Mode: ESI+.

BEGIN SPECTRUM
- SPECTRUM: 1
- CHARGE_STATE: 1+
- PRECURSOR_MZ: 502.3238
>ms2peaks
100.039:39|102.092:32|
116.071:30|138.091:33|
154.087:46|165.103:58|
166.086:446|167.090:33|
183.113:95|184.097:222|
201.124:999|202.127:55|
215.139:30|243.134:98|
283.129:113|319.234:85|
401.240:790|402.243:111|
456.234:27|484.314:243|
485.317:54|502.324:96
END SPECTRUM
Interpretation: Tentatively NCCCCCN(O)C(=O)CCC(=O)NCCCCCN(O)C(=O)CCC(=O)NCCCCC=O or a related isomer (C23H43N5O7, [M+H]+). Estimated probability 0.52. Retention time: 2.4 min.
Annotated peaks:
- 154.087 C8H12NO2+
- 165.103 C9H13N2O+
- 166.086 C9H12NO2+
- 183.113 C9H15N2O2+
- 184.097 C9H14NO3+
- 243.134 C11H19N2O4+
- 283.129 C13H19N2O5+
- 319.234 C14H31N4O4+
- 401.240 C18H33N4O6+
- 484.314 C23H42N5O6+ (H2O lost)
- 502.324 C23H44N5O7+ (precursor)
Ranked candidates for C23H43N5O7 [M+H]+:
- 0.29 NCCCCCN(O)C(=O)CCC(=O)NCCCCCN(O)C(=O)CCC(=O)NCCCCC=O
- 0.71 not listed

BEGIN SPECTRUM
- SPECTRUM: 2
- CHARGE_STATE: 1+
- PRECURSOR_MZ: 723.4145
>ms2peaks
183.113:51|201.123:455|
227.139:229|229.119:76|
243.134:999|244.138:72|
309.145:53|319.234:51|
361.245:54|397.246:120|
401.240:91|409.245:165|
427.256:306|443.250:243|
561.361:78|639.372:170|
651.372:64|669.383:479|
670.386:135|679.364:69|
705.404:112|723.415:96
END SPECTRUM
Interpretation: Tentatively CC(=O)N(O)CCCCCNC(=O)CCC(=O)N(O)CCCCCNC(=O)CCC(=O)N(O)CCCCCNCC1(O)OC(CO)C(O)C1O or a related isomer (C31H58N6O13, [M+H]+). Class: Organooxygen compounds. Estimated probability 0.51. Retention time: 2.4 min.
Annotated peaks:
- 183.113 C9H15N2O2+
- 227.139 C11H19N2O3+
- 229.119 C10H17N2O4+
- 243.134 C11H19N2O4+
- 309.145 C15H21N2O5+
- 319.234 C14H31N4O4+
- 361.245 C16H33N4O5+
- 397.246 C19H33N4O5+
- 561.361 C25H49N6O8+
- 669.383 C31H53N6O10+ (3 H2O lost)
- 705.404 C31H57N6O12+ (H2O lost)
- 723.415 C31H59N6O13+ (precursor)
Ranked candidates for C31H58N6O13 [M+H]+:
- 0.39 CC(=O)N(O)CCCCCNC(=O)CCC(=O)N(O)CCCCCNC(=O)CCC(=O)N(O)CCCCCNCC1(O)OC(CO)C(O)C1O
- 0.61 not listed

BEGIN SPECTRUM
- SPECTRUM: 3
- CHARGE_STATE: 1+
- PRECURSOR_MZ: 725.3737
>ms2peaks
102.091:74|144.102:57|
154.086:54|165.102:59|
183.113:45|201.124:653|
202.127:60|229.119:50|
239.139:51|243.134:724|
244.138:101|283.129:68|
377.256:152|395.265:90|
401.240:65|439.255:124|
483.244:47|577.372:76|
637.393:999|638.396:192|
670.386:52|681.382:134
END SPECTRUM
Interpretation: Fragments with one fitting formula: 165.102 C9H13N2O+, 154.086 C8H12NO2+, 144.102 C7H14NO2+, 102.091 C5H12NO+. Formula: undetermined. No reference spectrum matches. Retention time: 2.4 min.

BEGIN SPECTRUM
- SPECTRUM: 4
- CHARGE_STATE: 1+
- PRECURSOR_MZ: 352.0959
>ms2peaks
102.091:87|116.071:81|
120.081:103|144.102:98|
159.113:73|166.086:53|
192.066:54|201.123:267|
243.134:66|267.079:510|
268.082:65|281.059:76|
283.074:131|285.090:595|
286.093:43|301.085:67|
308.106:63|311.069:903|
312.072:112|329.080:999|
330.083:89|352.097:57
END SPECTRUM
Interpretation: Fragments with one fitting formula: 144.102 C7H14NO2+, 120.081 C8H10N+, 116.071 C5H10NO2+, 102.091 C5H12NO+. Formula: undetermined. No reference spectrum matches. Retention time: 2.5 min.

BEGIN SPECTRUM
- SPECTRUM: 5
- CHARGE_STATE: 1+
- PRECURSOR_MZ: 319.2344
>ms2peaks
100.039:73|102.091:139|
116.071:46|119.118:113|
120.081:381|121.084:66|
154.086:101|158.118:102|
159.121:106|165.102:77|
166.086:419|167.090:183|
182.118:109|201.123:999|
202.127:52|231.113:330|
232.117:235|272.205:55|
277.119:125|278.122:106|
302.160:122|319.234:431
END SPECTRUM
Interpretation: Tentative composition C14H31N4O4+. Possibly formed in the source. Estimated probability 0.73. Retention time: 2.5 min.
Annotated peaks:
- 100.039 C4H6NO2+
- 102.091 C5H12NO+
- 116.071 C5H10NO2+
- 119.118 C5H15N2O+
- 120.081 C8H10N+
- 154.086 C8H12NO2+
- 158.118 C8H16NO2+
- 165.102 C9H13N2O+
- 166.086 C9H12NO2+
- 319.234 C14H31N4O4+ (precursor)

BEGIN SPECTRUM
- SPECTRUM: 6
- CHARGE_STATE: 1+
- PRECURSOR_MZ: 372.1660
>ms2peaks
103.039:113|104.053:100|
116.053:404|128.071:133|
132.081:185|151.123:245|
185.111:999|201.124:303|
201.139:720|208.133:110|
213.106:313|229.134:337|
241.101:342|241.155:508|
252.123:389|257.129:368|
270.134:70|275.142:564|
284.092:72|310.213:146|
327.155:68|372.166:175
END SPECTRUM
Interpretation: Ion formula C17H26NO8+; adduct and structure open. This scan alone may not settle the call. Some main peaks are unassigned, so the spectrum may be mixed. Retention time: 2.6 min.

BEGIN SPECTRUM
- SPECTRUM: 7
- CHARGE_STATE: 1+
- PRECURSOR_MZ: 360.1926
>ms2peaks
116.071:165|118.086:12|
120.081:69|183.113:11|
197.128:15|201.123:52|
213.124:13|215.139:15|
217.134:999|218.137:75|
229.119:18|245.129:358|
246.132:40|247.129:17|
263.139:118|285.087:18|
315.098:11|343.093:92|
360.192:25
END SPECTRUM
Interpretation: [M+H]+ of C19H25N3O4; probably Pro-Phe-Pro, O=C(NC(Cc1ccccc1)C(=O)N1CCCC1C(=O)O)C1CCCN1 or a near isomer. Class: Polypeptides. Estimated probability 0.73. Retention time: 2.7 min.
Annotated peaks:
- 116.071 C5H10NO2+
- 120.081 C8H10N+
- 217.134 C13H17N2O+
- 245.129 C14H17N2O2+
- 263.139 C14H19N2O3+ (C5H7NO lost)
- 360.192 C19H26N3O4+ (precursor)
Ranked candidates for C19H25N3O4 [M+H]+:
- 0.73 Pro-Phe-Pro, O=C(NC(Cc1ccccc1)C(=O)N1CCCC1C(=O)O)C1CCCN1
- 0.08 Phe-Pro-Pro, NC(Cc1ccccc1)C(=O)N1CCCC1C(=O)N1CCCC1C(=O)O
- 0.19 not listed

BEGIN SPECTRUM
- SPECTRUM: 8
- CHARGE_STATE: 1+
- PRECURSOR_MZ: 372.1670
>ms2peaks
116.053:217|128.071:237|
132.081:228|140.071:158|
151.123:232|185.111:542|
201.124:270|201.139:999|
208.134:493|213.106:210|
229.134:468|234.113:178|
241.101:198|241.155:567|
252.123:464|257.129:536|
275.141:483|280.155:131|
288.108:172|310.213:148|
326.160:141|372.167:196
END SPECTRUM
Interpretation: Tentative composition C17H26NO8+. This scan alone may not settle the call. Some main peaks are unassigned, so the spectrum may be mixed. Retention time: 2.7 min.

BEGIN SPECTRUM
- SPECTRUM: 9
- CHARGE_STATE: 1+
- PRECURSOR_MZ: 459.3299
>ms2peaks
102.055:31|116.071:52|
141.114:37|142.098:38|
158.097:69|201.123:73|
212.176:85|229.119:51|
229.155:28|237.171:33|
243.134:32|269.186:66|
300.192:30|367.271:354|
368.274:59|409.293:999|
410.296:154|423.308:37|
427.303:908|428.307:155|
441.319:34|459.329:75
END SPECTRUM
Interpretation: Neutral losses: CH4O to 427.303. Fragments with one fitting formula: 158.097 C11H12N+, 116.071 C5H10NO2+. Formula: undetermined. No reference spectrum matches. Retention time: 2.8 min.

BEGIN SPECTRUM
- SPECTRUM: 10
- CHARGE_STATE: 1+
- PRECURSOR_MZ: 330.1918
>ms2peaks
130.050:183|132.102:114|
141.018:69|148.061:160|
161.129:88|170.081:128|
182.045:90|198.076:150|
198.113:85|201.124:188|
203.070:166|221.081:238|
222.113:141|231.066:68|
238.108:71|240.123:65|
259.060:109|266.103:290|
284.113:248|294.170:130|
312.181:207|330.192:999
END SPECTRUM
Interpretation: Ion formula C16H28NO6+; adduct and structure open. This scan alone may not settle the call. Retention time: 2.9 min.

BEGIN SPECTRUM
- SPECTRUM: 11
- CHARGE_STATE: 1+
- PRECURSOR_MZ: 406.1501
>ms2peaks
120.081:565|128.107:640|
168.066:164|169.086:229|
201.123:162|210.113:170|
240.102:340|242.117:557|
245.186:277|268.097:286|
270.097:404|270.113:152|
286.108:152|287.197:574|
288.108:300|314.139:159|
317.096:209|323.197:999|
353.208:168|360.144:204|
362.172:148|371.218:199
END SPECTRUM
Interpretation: Tentative composition C20H24NO8+. Class: Carboxylic acids and derivatives. This scan alone may not settle the call. Estimated probability 0.89. Retention time: 3.0 min.
Annotated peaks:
- 120.081 C8H10N+
- 128.107 C7H14NO+
- 168.066 C8H10NO3+
- 169.086 C9H13O3+
- 210.113 C11H16NO3+
- 240.102 C15H14NO2+
- 242.117 C15H16NO2+
- 268.097 C16H14NO3+
- 270.097 C12H16NO6+
- 270.113 C16H16NO3+
- 286.108 C16H16NO4+
- 288.108 C12H18NO7+
- 314.139 C18H20NO4+ (C2H4O4 lost)
- 360.144 C19H22NO6+ (CH2O2 lost)

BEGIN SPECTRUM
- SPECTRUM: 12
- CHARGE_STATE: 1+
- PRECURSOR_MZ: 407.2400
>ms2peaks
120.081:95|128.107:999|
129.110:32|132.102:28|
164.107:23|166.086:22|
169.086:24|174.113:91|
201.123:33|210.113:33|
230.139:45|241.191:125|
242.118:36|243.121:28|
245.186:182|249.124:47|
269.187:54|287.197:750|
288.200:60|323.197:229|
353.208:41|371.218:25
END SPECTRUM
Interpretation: Ion C18H35N2O8+, likely [M+H]+ of C18H34N2O8; structure open. Estimated probability 0.87. Retention time: 3.2 min.
Annotated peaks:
- 120.081 C8H10N+
- 128.107 C7H14NO+
- 174.113 C8H16NO3+
- 230.139 C11H20NO4+
- 241.191 C13H25N2O2+
- 245.186 C12H25N2O3+
- 269.187 C14H25N2O3+
- 287.197 C14H27N2O4+
- 323.197 C17H27N2O4+ (CH8O4 lost)
- 353.208 C18H29N2O5+ (3 H2O lost)

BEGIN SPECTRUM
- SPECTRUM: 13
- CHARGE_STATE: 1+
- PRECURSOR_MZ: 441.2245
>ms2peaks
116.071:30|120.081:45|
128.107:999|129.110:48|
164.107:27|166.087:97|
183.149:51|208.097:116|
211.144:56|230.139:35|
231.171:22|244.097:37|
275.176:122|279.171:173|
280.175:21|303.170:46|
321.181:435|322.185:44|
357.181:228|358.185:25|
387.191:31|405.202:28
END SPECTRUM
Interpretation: Ion C21H33N2O8+, likely [M+H]+ of C21H32N2O8; structure open. Class: Carboxylic acids and derivatives. Estimated probability 0.86. Retention time: 3.3 min.
Annotated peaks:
- 120.081 C8H10N+
- 128.107 C7H14NO+
- 166.087 C9H12NO2+
- 183.149 C10H19N2O+
- 208.097 C11H14NO3+
- 211.144 C11H19N2O2+
- 275.176 C16H23N2O2+
- 279.171 C15H23N2O3+
- 303.170 C17H23N2O3+
- 321.181 C17H25N2O4+
- 357.181 C20H25N2O4+ (CH8O4 lost)
Ranked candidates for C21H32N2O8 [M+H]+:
- 0.11 CC(C)CC(NC1OC(CO)C(O)C(O)C1O)C(=O)NC(Cc1ccccc1)C(=O)O (in silico)
- 0.89 not listed

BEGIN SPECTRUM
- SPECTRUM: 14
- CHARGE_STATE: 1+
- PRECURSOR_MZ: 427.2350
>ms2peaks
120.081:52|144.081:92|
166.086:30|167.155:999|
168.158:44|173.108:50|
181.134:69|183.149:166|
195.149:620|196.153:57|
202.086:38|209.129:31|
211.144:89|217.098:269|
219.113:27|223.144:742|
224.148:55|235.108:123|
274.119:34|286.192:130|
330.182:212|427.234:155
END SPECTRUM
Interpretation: Tentative composition C23H31N4O4+. Estimated probability 0.65. Retention time: 3.4 min.
Annotated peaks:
- 120.081 C8H10N+
- 144.081 C10H10N+
- 167.155 C10H19N2+
- 173.108 C11H13N2+
- 181.134 C10H17N2O+
- 183.149 C10H19N2O+
- 195.149 C11H19N2O+
- 211.144 C11H19N2O2+
- 217.098 C12H13N2O2+
- 223.144 C12H19N2O2+
- 235.108 C12H15N2O3+
- 286.192 C17H24N3O+
- 330.182 C18H24N3O3+ (C5H7NO lost)
- 427.234 C23H31N4O4+ (precursor)

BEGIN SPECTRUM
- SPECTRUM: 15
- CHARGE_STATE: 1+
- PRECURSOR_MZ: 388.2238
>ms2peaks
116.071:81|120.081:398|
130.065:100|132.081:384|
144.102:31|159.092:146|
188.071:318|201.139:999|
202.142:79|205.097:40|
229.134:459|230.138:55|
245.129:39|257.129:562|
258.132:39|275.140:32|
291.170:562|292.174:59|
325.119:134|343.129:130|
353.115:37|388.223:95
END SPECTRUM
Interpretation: Ion C21H30N3O4+, likely [M+H]+ of C21H29N3O4; structure open. Estimated probability 0.85. Retention time: 3.5 min.
Annotated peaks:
- 116.071 C5H10NO2+
- 120.081 C8H10N+
- 130.065 C9H8N+
- 132.081 C9H10N+
- 159.092 C10H11N2+
- 188.071 C11H10NO2+
- 201.139 C13H17N2+
- 229.134 C14H17N2O+
- 257.129 C15H17N2O2+
- 291.170 C16H23N2O3+ (C5H7NO lost)
- 388.223 C21H30N3O4+ (precursor)

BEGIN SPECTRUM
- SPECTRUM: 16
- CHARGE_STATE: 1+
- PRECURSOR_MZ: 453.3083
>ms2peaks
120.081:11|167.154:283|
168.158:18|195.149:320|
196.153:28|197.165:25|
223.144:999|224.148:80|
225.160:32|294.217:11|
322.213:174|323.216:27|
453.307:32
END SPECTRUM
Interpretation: Ion C23H41N4O5+, likely [M+H]+ of C23H40N4O5; structure open. Estimated probability 0.71. Retention time: 3.5 min.
Annotated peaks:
- 167.154 C10H19N2+
- 195.149 C11H19N2O+
- 223.144 C12H19N2O2+
- 322.213 C17H28N3O3+
- 453.307 C23H41N4O5+ (precursor)

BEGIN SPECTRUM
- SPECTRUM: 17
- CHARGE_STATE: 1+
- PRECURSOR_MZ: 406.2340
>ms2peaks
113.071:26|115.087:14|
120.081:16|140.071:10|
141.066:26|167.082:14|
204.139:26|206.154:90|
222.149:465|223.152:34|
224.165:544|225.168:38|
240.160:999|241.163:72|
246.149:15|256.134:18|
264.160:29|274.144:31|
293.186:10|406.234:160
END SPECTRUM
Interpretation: Tentative composition C21H32N3O5+. Estimated probability 0.58. Retention time: 4.4 min.
Annotated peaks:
- 206.154 C13H20NO+
- 222.149 C13H20NO2+
- 224.165 C13H22NO2+
- 240.160 C13H22NO3+
- 406.234 C21H32N3O5+ (precursor)

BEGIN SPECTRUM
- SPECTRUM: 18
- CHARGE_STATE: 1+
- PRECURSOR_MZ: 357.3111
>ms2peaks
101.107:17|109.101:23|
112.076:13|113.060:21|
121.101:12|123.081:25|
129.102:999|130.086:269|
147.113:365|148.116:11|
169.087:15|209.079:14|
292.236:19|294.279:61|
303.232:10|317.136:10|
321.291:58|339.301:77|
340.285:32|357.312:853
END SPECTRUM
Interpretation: Tentatively Lys-C14:0, CCCCCCCCCCCCCC(=O)NC(CCCCN)C(=O)O or a related isomer (C20H40N2O3, [M+H]+). Estimated probability 0.64. Retention time: 6.1 min.
Annotated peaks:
- 129.102 C6H13N2O+
- 130.086 C6H12NO2+
- 147.113 C6H15N2O2+
- 294.279 C19H36NO+ (CH5NO2 lost)
- 321.291 C20H37N2O+ (2 H2O lost)
- 339.301 C20H39N2O2+ (H2O lost)
- 357.312 C20H41N2O3+ (precursor)
Ranked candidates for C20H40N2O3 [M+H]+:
- 0.33 Lys-C14:0, CCCCCCCCCCCCCC(=O)NC(CCCCN)C(=O)O
- 0.03 N6-myristoyl lysine, CCCCCCCCCCCCCC(=O)NCCCCC(N)C(=O)O
- 0.64 not listed

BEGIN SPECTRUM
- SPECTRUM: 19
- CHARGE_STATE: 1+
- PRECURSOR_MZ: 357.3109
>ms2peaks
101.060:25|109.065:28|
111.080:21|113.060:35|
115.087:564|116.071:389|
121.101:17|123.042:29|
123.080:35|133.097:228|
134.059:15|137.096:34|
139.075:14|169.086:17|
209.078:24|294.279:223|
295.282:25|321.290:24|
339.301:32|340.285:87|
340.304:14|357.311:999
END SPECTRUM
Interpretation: Tentatively 2,5-diaminopentanoic acid pentadecanoic acid, CCCCCCCCCCCCCCC(=O)NC(CCCN)C(=O)O or a related isomer (C20H40N2O3, [M+H]+). Class: Carboxylic acids and derivatives. Estimated probability 0.63. Retention time: 6.6 min.
Annotated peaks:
- 101.060 C5H9O2+
- 109.065 C7H9O+
- 113.060 C6H9O2+
- 115.087 C5H11N2O+
- 116.071 C5H10NO2+
- 123.080 C8H11O+
- 133.097 C5H13N2O2+
- 137.096 C9H13O+
- 294.279 C19H36NO+ (CH5NO2 lost)
- 321.290 C20H37N2O+ (2 H2O lost)
- 339.301 C20H39N2O2+ (H2O lost)
- 340.285 C20H38NO3+ (NH3 lost)
- 357.311 C20H41N2O3+ (precursor)
Ranked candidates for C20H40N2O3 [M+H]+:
- 0.32 2,5-diaminopentanoic acid pentadecanoic acid, CCCCCCCCCCCCCCC(=O)NC(CCCN)C(=O)O
- 0.68 not listed

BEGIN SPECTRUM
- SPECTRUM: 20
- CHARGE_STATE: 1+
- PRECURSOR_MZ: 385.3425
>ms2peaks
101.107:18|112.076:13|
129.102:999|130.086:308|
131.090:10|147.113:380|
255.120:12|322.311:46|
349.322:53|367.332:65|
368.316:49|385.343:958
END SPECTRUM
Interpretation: [M+H]+ of C22H44N2O3; probably Lys-C16:0, CCCCCCCCCCCCCCCC(=O)NC(CCCCN)C(=O)O or a near isomer. Estimated probability 0.72. Retention time: 6.8 min.
Annotated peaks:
- 129.102 C6H13N2O+
- 130.086 C6H12NO2+
- 147.113 C6H15N2O2+
- 322.311 C21H40NO+ (CH5NO2 lost)
- 349.322 C22H41N2O+ (2 H2O lost)
- 367.332 C22H43N2O2+ (H2O lost)
- 368.316 C22H42NO3+ (NH3 lost)
- 385.343 C22H45N2O3+ (precursor)
Ranked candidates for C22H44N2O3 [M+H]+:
- 0.20 Lys-C16:0, CCCCCCCCCCCCCCCC(=O)NC(CCCCN)C(=O)O
- 0.80 not listed

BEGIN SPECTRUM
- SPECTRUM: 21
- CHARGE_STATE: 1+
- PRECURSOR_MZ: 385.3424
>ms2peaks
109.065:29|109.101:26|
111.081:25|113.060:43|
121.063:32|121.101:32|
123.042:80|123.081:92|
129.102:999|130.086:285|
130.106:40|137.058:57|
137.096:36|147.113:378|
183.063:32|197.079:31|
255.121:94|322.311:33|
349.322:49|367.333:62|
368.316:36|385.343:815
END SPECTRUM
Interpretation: [M+H]+ of C22H44N2O3; probably Lys-C16:0, CCCCCCCCCCCCCCCC(=O)NC(CCCCN)C(=O)O or a near isomer. Class: Carboxylic acids and derivatives. Estimated probability 0.70. Retention time: 6.9 min.
Annotated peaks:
- 113.060 C6H9O2+
- 123.081 C8H11O+
- 129.102 C6H13N2O+
- 130.086 C6H12NO2+
- 147.113 C6H15N2O2+
- 349.322 C22H41N2O+ (2 H2O lost)
- 367.333 C22H43N2O2+ (H2O lost)
- 385.343 C22H45N2O3+ (precursor)
Ranked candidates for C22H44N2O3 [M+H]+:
- 0.19 Lys-C16:0, CCCCCCCCCCCCCCCC(=O)NC(CCCCN)C(=O)O
- 0.81 not listed

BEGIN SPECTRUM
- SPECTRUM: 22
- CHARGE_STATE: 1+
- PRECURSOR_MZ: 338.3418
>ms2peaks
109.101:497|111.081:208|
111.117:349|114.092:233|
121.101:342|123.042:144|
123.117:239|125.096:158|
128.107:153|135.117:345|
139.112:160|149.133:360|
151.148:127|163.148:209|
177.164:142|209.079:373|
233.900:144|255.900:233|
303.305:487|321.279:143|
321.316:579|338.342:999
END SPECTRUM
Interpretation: A weak lead: FA 22:1 amide, C22H43NO, [M+H]+. Estimated probability 0.58. Retention time: 8.1 min.
Annotated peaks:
- 109.101 C8H13+
- 111.081 C7H11O+
- 111.117 C8H15+
- 114.092 C6H12NO+
- 121.101 C9H13+
- 123.117 C9H15+
- 125.096 C8H13O+
- 128.107 C7H14NO+
- 135.117 C10H15+
- 139.112 C9H15O+
- 149.133 C11H17+
- 151.148 C11H19+
- 163.148 C12H19+
- 177.164 C13H21+
- 303.305 C22H39+ (H2O + NH3 lost)
- 321.316 C22H41O+ (NH3 lost)
- 338.342 C22H44NO+ (precursor)

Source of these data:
Organism or sample type: Streptomyces sp. BK340
Instrument: Q Exactive
This injection: material: culture supernatant; extract: methanol-water (1:1); method: C18 reverse phase, positive mode, Q Exactive; strain: Streptomyces sp. BK340; medium: R2A
Dataset: Populus trees 153 microbial isolates
